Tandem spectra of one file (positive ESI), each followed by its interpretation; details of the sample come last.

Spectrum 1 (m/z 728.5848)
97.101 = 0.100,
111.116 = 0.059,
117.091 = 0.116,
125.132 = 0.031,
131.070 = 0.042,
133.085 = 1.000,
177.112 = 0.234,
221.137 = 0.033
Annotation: [M+NH4]+ of C38H78O11; a weak lead is CCCCCCCCCCCCCCCCCCOCCOCCOCCOCCOCCOCCOCCOCCOCCOCCO or something close to it. Observed at 1910 s.
Peak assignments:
131.070 C6H11O3+
117.091 C6H13O2+
111.116 C8H15+
97.101 C7H13+
Ranked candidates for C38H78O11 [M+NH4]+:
CCCCCCCCCCCCCCCCCCOCCOCCOCCOCCOCCOCCOCCOCCOCCOCCO (0.63)
other (0.37)

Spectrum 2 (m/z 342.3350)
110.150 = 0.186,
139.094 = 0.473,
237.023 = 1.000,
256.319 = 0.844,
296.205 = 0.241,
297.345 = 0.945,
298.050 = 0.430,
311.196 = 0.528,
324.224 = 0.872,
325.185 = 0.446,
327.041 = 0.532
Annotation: The ion is C21H44NO2+. This scan alone may not settle the call. Observed at 1914 s.

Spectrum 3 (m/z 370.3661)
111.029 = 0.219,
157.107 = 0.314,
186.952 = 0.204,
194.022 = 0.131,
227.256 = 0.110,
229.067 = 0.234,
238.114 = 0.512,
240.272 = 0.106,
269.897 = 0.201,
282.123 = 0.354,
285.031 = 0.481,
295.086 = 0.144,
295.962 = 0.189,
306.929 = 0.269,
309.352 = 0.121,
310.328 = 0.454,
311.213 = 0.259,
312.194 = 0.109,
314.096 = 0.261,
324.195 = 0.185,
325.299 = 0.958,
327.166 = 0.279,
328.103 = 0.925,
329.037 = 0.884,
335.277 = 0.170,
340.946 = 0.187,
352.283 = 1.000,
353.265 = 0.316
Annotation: Tentative composition C23H48NO2+. Much of the strong signal is not assigned to this ion. Observed at 1915 s.

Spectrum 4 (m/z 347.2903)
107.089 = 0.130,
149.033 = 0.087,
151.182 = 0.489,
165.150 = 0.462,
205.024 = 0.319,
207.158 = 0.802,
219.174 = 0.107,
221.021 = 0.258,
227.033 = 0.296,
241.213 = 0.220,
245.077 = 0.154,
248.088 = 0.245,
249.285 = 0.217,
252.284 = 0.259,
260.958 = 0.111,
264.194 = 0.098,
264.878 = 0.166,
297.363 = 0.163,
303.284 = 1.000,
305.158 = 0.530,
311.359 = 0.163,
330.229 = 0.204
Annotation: Tentative composition C21H40NaO2+. This ion alone may not settle the call. Much of the strong signal is not assigned to this ion. Observed at 1923 s.

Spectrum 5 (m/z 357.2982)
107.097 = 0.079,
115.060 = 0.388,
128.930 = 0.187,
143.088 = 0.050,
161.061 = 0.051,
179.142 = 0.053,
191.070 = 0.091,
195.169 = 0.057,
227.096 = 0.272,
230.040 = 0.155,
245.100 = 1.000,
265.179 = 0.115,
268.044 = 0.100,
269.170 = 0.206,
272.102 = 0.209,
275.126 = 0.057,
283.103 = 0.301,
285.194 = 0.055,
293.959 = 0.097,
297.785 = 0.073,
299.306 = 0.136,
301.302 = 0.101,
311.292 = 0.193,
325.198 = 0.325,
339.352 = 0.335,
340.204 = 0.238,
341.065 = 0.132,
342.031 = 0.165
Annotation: Tentative composition C21H41O4+. Much of the strong signal is not assigned to this ion. Observed at 1928 s.

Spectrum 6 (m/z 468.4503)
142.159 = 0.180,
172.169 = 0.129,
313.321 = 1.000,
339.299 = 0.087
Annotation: Tentative composition C28H58N3O2+. Likely class: Carboxylic acids and derivatives. Observed at 1930 s.
Peak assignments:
339.299 C20H39N2O2+
313.321 C19H41N2O+
172.169 C10H22NO+
142.159 C9H20N+

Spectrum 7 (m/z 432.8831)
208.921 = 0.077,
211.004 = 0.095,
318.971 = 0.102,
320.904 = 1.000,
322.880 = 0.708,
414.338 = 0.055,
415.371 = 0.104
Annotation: Likely inorganic or metal-containing ion. This scan alone may not settle the call. Observed at 1934 s.

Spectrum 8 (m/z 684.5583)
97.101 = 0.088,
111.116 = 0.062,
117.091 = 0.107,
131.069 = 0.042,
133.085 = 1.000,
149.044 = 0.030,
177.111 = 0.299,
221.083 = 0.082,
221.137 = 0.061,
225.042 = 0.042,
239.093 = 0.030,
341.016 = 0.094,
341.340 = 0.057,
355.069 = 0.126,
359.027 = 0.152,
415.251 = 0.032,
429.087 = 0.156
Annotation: Likely siloxane background ion. Observed at 1938 s.

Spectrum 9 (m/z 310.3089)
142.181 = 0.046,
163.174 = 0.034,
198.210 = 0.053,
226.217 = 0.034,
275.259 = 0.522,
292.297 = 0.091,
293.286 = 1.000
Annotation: Tentative composition C20H40NO+. Observed at 1940 s.

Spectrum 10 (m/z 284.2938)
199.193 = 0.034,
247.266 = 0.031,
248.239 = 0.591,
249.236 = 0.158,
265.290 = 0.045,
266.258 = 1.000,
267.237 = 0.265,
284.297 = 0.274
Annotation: Tentative composition C18H38NO+. This scan alone may not settle the call. Observed at 1944 s.

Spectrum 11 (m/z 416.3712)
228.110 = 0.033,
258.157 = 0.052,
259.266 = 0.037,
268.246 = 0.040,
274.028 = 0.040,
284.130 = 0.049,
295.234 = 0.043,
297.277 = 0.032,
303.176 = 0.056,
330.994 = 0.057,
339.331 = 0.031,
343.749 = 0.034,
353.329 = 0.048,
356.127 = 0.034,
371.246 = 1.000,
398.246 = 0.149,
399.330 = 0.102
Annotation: Tentative composition C24H50NO4+. Much of the strong signal is not assigned to this ion. Observed at 1948 s.

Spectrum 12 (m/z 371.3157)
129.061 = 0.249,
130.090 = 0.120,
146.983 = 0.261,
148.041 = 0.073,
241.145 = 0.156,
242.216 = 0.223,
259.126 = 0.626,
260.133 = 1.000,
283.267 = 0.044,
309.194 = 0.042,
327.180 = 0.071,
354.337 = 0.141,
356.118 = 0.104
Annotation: The ion is C22H43O4+. This scan alone may not settle the call. Much of the strong signal is not assigned to this ion. Observed at 1955 s.

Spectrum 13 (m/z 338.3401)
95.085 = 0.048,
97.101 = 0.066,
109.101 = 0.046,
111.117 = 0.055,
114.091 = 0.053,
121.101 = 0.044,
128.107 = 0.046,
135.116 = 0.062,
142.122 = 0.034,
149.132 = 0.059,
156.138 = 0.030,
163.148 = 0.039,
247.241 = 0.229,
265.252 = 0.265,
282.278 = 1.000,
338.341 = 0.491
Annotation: Likely formula C22H43NO ([M+H]+, ion C22H44NO+). Observed at 1962 s.
Peak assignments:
338.341 precursor
282.278 C18H36NO+ (loss of C4H8)
265.252 C18H33O+ (loss of C4H11N)
149.132 C11H17+
135.116 C10H15+
128.107 C7H14NO+
121.101 C9H13+
114.091 C6H12NO+
111.117 C8H15+
109.101 C8H13+
97.101 C7H13+
95.085 C7H11+
Ranked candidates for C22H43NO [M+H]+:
N-tert-butyloctadec-9-enamide, CCCCCCCCC=CCCCCCCCC(=O)NC(C)(C)C (0.12)
other (0.88)

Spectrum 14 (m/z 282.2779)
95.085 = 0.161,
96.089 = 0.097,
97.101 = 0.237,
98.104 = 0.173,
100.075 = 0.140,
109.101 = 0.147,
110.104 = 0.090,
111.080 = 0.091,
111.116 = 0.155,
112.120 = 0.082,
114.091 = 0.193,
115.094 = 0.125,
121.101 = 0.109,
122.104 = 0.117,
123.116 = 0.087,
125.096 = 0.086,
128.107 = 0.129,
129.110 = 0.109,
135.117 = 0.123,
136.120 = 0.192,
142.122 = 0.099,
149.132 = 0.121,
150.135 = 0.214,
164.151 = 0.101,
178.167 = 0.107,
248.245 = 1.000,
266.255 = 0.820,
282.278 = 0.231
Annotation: The ion is C18H36NO+. Much of the strong signal is not assigned to this ion. Observed at 1968 s.

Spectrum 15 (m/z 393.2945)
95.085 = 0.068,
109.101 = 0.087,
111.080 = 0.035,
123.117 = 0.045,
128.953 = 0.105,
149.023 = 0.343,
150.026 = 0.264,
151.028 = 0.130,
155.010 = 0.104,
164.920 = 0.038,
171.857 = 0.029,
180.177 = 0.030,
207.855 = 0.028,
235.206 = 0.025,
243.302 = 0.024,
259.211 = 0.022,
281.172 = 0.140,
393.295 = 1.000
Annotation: Tentative composition C22H42NaO4+. Observed at 1973 s.

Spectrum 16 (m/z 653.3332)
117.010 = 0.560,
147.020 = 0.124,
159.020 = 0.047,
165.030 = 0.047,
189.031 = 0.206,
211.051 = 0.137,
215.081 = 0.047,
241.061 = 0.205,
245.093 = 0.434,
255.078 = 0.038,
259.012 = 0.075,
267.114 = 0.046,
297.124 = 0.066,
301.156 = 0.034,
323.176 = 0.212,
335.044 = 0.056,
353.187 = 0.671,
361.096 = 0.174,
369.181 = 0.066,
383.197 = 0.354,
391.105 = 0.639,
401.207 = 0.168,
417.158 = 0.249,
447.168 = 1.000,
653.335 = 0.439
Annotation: Tentative composition C34H55O8P2+. Observed at 1974 s.
Peak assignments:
653.335 precursor
447.168 C20H33O7P2+
417.158 C19H31O6P2+
391.105 C16H25O7P2+
383.197 C20H32O5P+
369.181 C19H30O5P+
361.096 C15H23O6P2+
353.187 C19H30O4P+
335.044 C12H17O7P2+
323.176 C18H28O3P+
297.124 C15H22O4P+
267.114 C14H20O3P+
259.012 C6H13O7P2+
245.093 C11H18O4P+
241.061 C11H14O4P+
211.051 C10H12O3P+
189.031 C7H10O4P+
165.030 C5H10O4P+
159.020 C6H8O3P+
147.020 C5H8O3P+

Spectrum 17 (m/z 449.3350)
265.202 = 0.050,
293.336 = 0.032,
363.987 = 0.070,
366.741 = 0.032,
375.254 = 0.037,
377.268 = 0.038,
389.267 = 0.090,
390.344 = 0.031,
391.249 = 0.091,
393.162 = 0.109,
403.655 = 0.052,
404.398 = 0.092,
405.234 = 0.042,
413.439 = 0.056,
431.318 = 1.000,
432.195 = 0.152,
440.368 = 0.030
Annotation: Tentative composition C26H45N2O4+. This scan alone may not settle the call. Much of the strong signal is not assigned to this ion. Observed at 1978 s.

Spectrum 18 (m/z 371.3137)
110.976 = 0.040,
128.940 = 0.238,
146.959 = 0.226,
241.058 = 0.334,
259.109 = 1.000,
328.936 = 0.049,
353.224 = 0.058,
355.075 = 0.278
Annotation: The ion is C22H43O4+. This scan alone may not settle the call. Much of the strong signal is not assigned to this ion. Observed at 1979 s.

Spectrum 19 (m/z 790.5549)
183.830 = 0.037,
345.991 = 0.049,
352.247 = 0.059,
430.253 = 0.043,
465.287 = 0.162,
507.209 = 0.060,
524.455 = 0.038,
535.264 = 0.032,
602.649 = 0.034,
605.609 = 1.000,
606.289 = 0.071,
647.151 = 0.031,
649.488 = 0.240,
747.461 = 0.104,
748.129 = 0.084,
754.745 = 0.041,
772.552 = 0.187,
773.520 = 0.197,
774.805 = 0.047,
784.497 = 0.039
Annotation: Tentative composition C42H81NO10P+. Observed at 1980 s.
Peak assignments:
352.247 C20H34NO4+

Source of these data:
Organism or sample type: Mus musculus
MS platform: LTQ Orbitrap Velos
This injection: extract: MPLEx chloroform/methanol, lipid phase; treatment: mock (PBS); method: LC-MS/MS lipidomics, positive mode, C18 150 mm; time: 4 days; material: brain cortex; strain: C57BL/6J
Dataset: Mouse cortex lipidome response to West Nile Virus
Keywords: omics, lipidomics, WNV
